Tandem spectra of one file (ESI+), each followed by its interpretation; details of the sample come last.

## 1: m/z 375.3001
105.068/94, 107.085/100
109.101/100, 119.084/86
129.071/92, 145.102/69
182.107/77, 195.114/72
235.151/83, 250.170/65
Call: Low-mass fragments fit 119.084 C9H11+, 109.101 C8H13+, 107.085 C8H11+. It comes off at 12.9 min.

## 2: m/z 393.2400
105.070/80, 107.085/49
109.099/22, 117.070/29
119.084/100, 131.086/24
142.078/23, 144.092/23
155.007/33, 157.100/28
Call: Low-mass fragments fit 157.100 C12H13+, 107.085 C8H11+. It comes off at 13.0 min.

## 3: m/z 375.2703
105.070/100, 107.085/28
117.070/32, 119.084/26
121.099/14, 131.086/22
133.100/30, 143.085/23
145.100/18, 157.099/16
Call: Low-mass fragments fit 145.100 C11H13+, 143.085 C11H11+, 107.085 C8H11+, 105.070 C8H9+. It comes off at 13.0 min.

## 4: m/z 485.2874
103.074/6, 107.085/11 = C8H11+
109.101/51 = C8H13+, 113.058/7 = C6H9O2+
119.084/14 = C9H11+, 121.100/7
123.117/26 = C9H15+, 155.010/34 = C3H8O5P+
173.020/15 = C3H10O6P+, 313.272/100 = C19H37O3+
Call: Best ion formula, uncertain: C22H46O9P+. Likely class: Glycerophospholipids. Estimated probability 0.66. It comes off at 12.5 min.

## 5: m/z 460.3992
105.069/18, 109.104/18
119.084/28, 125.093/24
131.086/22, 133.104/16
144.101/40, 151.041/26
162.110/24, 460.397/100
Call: Low-mass fragments fit 144.101 C7H14NO2+, 105.069 C8H9+. It comes off at 13.1 min.

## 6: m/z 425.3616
105.070/80 = C8H9+, 107.085/47 = C8H11+
109.065/100 = C7H9O+, 109.101/43 = C8H13+
119.084/34 = C9H11+, 121.100/39
127.073/29, 133.101/35
149.131/36 = C11H17+, 173.134/30
Call: Best ion formula, uncertain: C26H49O4+. Estimated probability 0.57. It comes off at 12.6 min.

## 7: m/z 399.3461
101.059/81 = C5H9O2+, 108.045/22
109.066/28, 109.101/28 = C8H13+
111.043/100 = C6H7O2+, 121.101/39
157.100/29 = C12H13+, 171.117/23 = C13H15+
183.121/25, 185.130/21
Call: Likely formula C24H46O4 ([M+H]+, ion C24H47O4+). Likely class: Fatty Acyls. Estimated probability 0.81. It comes off at 13.0 min.
Structure candidates for C24H46O4 [M+H]+, most likely first: bis(7-methyloctyl) hexanedioate, CC(C)CCCCCCOC(=O)CCCCC(=O)OCCCCCCC(C)C 15% | 6-octadecoxy-6-oxohexanoic acid, CCCCCCCCCCCCCCCCCCOC(=O)CCCCC(=O)O 5% | dinonyl hexanedioate, CCCCCCCCCOC(=O)CCCCC(=O)OCCCCCCCCC 5% | 6-O-decyl 1-O-octyl hexanedioate, CCCCCCCCCCOC(=O)CCCCC(=O)OCCCCCCCC 4% | something else 71%

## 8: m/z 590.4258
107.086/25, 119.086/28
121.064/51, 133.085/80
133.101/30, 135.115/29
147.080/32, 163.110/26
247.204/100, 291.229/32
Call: Low-mass fragments fit 121.064 C8H9O+. It comes off at 12.7 min.

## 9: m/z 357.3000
105.070/42 = C8H9+, 107.084/50 = C8H11+
109.100/38, 111.115/18
112.038/16, 121.100/100
128.060/31, 135.117/17 = C10H15+
139.110/14, 169.103/14
Call: Best ion formula, uncertain: C21H41O4+. Estimated probability 0.58. It comes off at 13.1 min.

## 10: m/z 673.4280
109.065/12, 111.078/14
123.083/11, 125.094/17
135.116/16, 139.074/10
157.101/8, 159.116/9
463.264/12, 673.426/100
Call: Low-mass fragments fit 159.116 C12H15+, 157.101 C12H13+, 135.116 C10H15+. It comes off at 13.0 min.

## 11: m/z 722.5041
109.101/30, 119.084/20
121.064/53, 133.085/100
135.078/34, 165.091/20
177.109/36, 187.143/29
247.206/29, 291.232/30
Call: Best ion formula, uncertain: C37H72NO12+. This scan alone may not settle the call. It comes off at 12.7 min.

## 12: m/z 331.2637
105.070/100 = C8H9+, 107.085/50 = C8H11+
111.080/14 = C7H11O+, 117.070/18 = C9H9+
119.085/68 = C9H11+, 121.100/60
129.068/14, 131.084/20 = C10H11+
145.102/26, 159.116/13 = C12H15+
Call: Best ion formula, uncertain: C22H35O2+. Estimated probability 0.77. It comes off at 12.9 min.

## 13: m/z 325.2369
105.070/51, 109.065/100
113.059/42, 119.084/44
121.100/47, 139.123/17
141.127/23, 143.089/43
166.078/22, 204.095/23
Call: Low-mass fragments fit 141.127 C9H17O+, 113.059 C6H9O2+, 109.065 C7H9O+, 105.070 C8H9+. It comes off at 12.5 min.

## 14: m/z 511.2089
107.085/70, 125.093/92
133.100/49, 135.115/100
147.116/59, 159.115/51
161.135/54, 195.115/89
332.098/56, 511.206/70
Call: Low-mass fragments fit 147.116 C11H15+, 107.085 C8H11+. It comes off at 13.1 min.

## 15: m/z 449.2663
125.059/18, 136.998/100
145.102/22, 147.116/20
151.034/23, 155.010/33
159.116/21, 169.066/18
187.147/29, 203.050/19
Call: Low-mass fragments fit 159.116 C12H15+, 147.116 C11H15+, 125.059 C7H9O2+. It comes off at 12.5 min.

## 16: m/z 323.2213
105.067/12, 107.085/10 = C8H11+
109.065/26 = C7H9O+, 109.101/16 = C8H13+
111.042/13, 119.085/9 = C9H11+
125.058/23 = C7H9O2+, 133.101/13
137.059/100 = C8H9O2+, 161.096/7 = C11H13O+
Call: Likely formula C19H30O4 ([M+H]+, ion C19H31O4+). Estimated probability 0.77. It comes off at 13.0 min.
Structure candidates for C19H30O4 [M+H]+, most likely first: Rapanone, CCCCCCCCCCCCCC1=C(O)C(=O)C=C(O)C1=O 32% | something else 68%

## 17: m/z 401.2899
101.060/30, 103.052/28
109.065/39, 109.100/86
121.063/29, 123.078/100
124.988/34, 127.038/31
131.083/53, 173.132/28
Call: Low-mass fragments fit 173.132 C13H17+, 127.038 C6H7O3+, 109.100 C8H13+. It comes off at 13.1 min.

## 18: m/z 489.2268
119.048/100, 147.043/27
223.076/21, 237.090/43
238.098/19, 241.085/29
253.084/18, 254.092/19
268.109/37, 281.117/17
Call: Unknown. It comes off at 12.6 min.

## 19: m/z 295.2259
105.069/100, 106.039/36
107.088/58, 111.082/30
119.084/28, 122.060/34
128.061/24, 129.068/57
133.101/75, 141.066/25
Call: Best ion formula, uncertain: C18H31O3+. Much of the strong signal is not assigned to this ion. It comes off at 12.9 min.

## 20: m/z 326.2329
105.070/9 = C8H9+, 107.085/6 = C8H11+
109.065/23 = C7H9O+, 109.102/6
111.045/10, 119.085/6 = C9H11+
125.058/7, 133.100/5
137.059/100 = C8H9O2+, 147.116/4
Call: Best ion formula, uncertain: C18H32NO4+. Estimated probability 0.76. It comes off at 12.4 min.

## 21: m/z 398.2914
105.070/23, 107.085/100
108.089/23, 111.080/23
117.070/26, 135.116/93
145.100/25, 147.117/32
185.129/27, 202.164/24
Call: Low-mass fragments fit 145.100 C11H13+, 111.080 C7H11O+, 107.085 C8H11+, 105.070 C8H9+. It comes off at 12.6 min.

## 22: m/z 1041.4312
127.037/2, 145.027/7 = C9H5O2+
177.054/100 = C10H9O3+, 239.233/3
303.049/40 = C15H11O7+, 303.081/2
313.183/2, 321.096/11 = C16H17O7+
339.108/3, 383.276/3
Call: Best ion formula, uncertain: C53H69O21+. Estimated probability 0.77. It comes off at 12.4 min.

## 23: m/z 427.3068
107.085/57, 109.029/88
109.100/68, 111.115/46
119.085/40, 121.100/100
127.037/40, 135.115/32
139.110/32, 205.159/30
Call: Low-mass fragments fit 119.085 C9H11+, 107.085 C8H11+. It comes off at 12.6 min.

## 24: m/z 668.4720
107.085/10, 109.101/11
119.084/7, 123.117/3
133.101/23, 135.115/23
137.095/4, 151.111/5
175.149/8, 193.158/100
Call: Low-mass fragments fit 109.101 C8H13+, 107.085 C8H11+. It comes off at 12.9 min.

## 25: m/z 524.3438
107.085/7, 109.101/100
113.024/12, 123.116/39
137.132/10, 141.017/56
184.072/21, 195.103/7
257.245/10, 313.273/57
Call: Low-mass fragments fit 137.132 C10H17+, 123.116 C9H15+, 109.101 C8H13+, 107.085 C8H11+. It comes off at 12.8 min.

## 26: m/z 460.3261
105.070/62 = C8H9+, 107.085/80 = C8H11+
109.027/36 = C6H5O2+, 109.101/73 = C8H13+
119.085/70 = C9H11+, 121.100/100
133.101/79, 135.116/65 = C10H15+
147.116/36 = C11H15+, 193.159/43
Call: Best ion formula, uncertain: C24H46NO7+. Estimated probability 0.84. It comes off at 12.4 min.

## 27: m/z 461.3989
105.070/31 = C8H9+, 107.085/55 = C8H11+
109.102/100 = C8H13+, 119.085/26 = C9H11+
121.100/40, 123.117/24
133.101/40, 145.099/24 = C11H13+
147.117/27 = C11H15+, 149.131/24 = C11H17+
Call: Best ion formula, uncertain: C30H53O3+. Estimated probability 0.58. It comes off at 13.1 min.

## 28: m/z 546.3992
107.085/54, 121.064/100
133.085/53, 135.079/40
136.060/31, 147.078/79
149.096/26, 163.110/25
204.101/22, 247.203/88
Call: Low-mass fragments fit 107.085 C8H11+. It comes off at 12.8 min.

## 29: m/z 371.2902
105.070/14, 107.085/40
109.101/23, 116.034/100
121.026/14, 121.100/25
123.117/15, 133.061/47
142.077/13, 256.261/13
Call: Low-mass fragments fit 116.034 C4H6NO3+, 107.085 C8H11+. It comes off at 12.6 min.

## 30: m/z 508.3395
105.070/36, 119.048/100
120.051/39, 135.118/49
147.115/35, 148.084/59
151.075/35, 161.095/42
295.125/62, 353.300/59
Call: Low-mass fragments fit 105.070 C8H9+. It comes off at 13.1 min.

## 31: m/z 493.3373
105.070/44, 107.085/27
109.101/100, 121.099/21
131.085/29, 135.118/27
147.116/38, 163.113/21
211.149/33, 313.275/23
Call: Low-mass fragments fit 147.116 C11H15+, 131.085 C10H11+, 109.101 C8H13+, 107.085 C8H11+, 105.070 C8H9+. It comes off at 12.8 min.

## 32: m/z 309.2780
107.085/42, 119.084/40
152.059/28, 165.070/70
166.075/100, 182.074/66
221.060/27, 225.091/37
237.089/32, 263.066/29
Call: Best ion formula, uncertain: C20H37O2+. Much of the strong signal is not assigned to this ion. It comes off at 12.6 min.

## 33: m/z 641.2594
491.205/46, 492.250/67
519.237/40, 536.239/100
537.248/24, 554.246/32
563.222/31 = C30H33N3O8+•, 579.256/24 = C34H35N4O5+ (loss of CH2O3)
581.234/25 = C33H33N4O6+ (loss of C2H4O2), 605.233/21
Call: Likely formula C35H36N4O8 ([M+H]+, ion C35H37N4O8+). Likely class: Tetrapyrroles and derivatives. Estimated probability 0.70. It comes off at 12.7 min.

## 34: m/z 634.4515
119.086/22 = C9H11+, 121.064/88 = C8H9O+
121.101/43, 133.085/100 = C6H13O3+
147.079/41, 163.110/25 = C11H15O+
165.090/29 = C10H13O2+, 247.203/50
291.230/48 = C19H31O2+, 330.188/20
Call: Tentatively Nonoxynol-9, CCCCCCCCCc1ccc(OCCOCCOCCOCCOCCOCCOCCOCCOCCO)cc1 (C33H60O10, [M+NH4]+). Likely class: Phenol ethers. Estimated probability 0.62. It comes off at 12.7 min.
Structure candidates for C33H60O10 [M+NH4]+, most likely first: Nonoxynol-9, CCCCCCCCCc1ccc(OCCOCCOCCOCCOCCOCCOCCOCCOCCO)cc1 62% | something else 38%

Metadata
Organism or sample type: Oldenlandia diffusa
Acquired on: 6545 Q-TOF LC/MS
Study design: Herbal medicine extract of Oldenlandia diffusa (BHSSC) was prepared with 50% ethanol and profiled by LC-Q-TOF in positive ion mode. Five replicate data-dependent acquisition runs are provided with no comparison groups.
Preparation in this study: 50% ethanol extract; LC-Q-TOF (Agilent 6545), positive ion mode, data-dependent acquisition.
Material: herbal medicine (traditional Chinese medicine) extract
Extract: 50% ethanol
Study: TCM BHSSC 50% EtOH extract Positive ion data
Accession: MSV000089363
